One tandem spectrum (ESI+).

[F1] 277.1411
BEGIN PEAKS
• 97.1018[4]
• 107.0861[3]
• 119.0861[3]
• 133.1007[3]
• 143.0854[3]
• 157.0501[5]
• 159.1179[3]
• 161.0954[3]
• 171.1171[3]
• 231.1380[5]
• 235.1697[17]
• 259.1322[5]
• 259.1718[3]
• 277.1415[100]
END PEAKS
The ion is C14H22NaO4+. Another ion of the same compound would help confirm this. Eluted at 8.5 min.

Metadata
Source given for the study: environmental samples
MS platform: Q-Exactive
Preparation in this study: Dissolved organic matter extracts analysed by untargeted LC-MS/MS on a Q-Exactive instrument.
Run details: material: seawater dissolved organic matter extract; method: Q-Exactive LC-MS/MS
Title: DOM Scripps Pier - 02162016
